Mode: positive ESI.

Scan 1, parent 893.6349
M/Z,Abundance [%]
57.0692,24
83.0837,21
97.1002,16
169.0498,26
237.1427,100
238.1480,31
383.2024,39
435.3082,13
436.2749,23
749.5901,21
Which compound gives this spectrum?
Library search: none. No confident formula. Fragments with one fitting formula: 97.1002 C7H13+, 83.0837 C6H11+, 57.0692 C4H9+. RT = 3.5 min

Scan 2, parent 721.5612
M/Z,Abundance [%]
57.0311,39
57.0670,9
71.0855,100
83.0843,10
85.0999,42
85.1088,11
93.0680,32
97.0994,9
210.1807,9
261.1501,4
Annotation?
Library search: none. No confident formula. Fragments with one fitting formula: 97.0994 C7H13+, 85.0999 C6H13+, 83.0843 C6H11+, 71.0855 C5H11+. RT = 3.5 min

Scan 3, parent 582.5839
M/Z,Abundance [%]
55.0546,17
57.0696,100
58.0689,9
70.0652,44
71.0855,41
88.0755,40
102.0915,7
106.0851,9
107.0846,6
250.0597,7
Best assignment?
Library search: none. Formula candidates: C37H76NO3+ (77% of fragment height). Fragments with one fitting formula: 106.0851 C4H12NO2+, 88.0755 C4H10NO+, 71.0855 C5H11+, 70.0652 C4H8N+, 57.0696 C4H9+, 55.0546 C4H7+. Possible markers: 70.0652 (proline immonium). RT = 3.5 min

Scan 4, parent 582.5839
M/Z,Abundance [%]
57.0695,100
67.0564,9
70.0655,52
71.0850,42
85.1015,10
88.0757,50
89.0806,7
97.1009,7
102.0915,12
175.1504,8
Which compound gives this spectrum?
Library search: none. Formula candidates: C37H76NO3+ (75% of fragment height). Fragments with one fitting formula: 97.1009 C7H13+, 88.0757 C4H10NO+, 85.1015 C6H13+, 71.0850 C5H11+, 70.0655 C4H8N+, 57.0695 C4H9+. Possible markers: 70.0655 (proline immonium). RT = 3.5 min

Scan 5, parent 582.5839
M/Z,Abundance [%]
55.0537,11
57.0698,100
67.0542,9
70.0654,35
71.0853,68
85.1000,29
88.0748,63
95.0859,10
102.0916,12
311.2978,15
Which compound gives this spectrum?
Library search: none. Formula candidates: C37H76NO3+ (86% of fragment height). Fragments with one fitting formula: 95.0859 C7H11+, 88.0748 C4H10NO+, 85.1000 C6H13+, 71.0853 C5H11+, 70.0654 C4H8N+, 67.0542 C5H7+, 57.0698 C4H9+, 55.0537 C4H7+. Possible markers: 70.0654 (proline immonium). RT = 3.5 min

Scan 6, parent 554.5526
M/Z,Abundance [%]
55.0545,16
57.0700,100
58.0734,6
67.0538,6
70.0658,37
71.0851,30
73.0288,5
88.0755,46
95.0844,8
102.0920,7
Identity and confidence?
Tentative composition C35H72NO3+. RT = 3.5 min.
Assigned peaks: m/z 95.0844 C7H11+ | m/z 73.0288 C3H5O2+ | m/z 71.0851 C5H11+ | m/z 67.0538 C5H7+ | m/z 57.0700 C4H9+ | m/z 55.0545 C4H7+

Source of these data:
Source: Antarctic bacteria
Mass spectrometer: Agilent QTOF
Project: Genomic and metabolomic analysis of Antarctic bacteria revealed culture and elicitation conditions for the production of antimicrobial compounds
